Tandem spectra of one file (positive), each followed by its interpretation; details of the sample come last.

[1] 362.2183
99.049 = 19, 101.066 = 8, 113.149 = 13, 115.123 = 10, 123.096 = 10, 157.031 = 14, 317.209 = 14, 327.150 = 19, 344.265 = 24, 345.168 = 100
Composition C17H32NO7+; not identified further. This scan alone may not settle the call. Much of the strong signal is not assigned to this ion. It comes off at 2.2 min.

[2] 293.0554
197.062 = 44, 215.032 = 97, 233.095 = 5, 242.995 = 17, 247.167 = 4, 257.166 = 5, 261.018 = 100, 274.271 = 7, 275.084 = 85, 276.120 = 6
Likely inorganic or metal-containing ion. This scan alone may not settle the call. It comes off at 2.3 min.

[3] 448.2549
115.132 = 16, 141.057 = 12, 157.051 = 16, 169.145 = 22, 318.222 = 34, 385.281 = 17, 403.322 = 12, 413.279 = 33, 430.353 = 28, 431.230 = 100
Precursor loses NH3 to 431.230. Fragments with one fitting formula: 169.145 C8H17N4+. It comes off at 2.2 min.

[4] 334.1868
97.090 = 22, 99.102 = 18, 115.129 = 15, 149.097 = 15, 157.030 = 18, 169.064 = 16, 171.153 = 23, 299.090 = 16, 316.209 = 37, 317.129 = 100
Composition C15H28NO7+; not identified further. This scan alone may not settle the call. Much of the strong signal is not assigned to this ion. It comes off at 2.2 min.

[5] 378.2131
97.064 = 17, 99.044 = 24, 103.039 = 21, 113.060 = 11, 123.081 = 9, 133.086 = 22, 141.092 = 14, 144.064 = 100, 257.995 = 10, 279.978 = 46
Ion formula probably C17H32NO8+. The call may need more than this one scan. It comes off at 2.2 min.

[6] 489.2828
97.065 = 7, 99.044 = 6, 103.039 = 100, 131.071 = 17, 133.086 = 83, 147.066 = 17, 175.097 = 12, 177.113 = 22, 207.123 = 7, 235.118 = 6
Fragments with one fitting formula: 147.066 C6H11O4+, 133.086 C6H13O3+, 131.071 C6H11O3+, 103.039 C4H7O3+, 99.044 C5H7O2+, 97.065 C6H9O+. Tentative formulas, best first: C21H46O10P+ (score 0.13, explains 97%); C26H42NaO7+ (score 0.11, explains 97%). It comes off at 2.3 min.

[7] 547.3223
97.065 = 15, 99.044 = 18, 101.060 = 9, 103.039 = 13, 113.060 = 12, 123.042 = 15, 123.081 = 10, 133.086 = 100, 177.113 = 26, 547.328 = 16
Fragments with one fitting formula: 133.086 C6H13O3+, 123.081 C8H11O+, 113.060 C6H9O2+, 103.039 C4H7O3+, 101.060 C5H9O2+, 99.044 C5H7O2+, 97.065 C6H9O+. It comes off at 2.3 min.

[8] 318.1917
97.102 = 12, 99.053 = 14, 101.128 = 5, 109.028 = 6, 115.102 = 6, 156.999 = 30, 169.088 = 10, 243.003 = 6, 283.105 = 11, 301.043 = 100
Composition C15H28NO6+; not identified further. This scan alone may not settle the call. Much of the strong signal is not assigned to this ion. It comes off at 2.2 min.

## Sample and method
Organism: Homo sapiens
Instrument: LTQ Velos ETD
Method: LC-MS/MS lipidomics positive mode
Material: blood plasma
Clinical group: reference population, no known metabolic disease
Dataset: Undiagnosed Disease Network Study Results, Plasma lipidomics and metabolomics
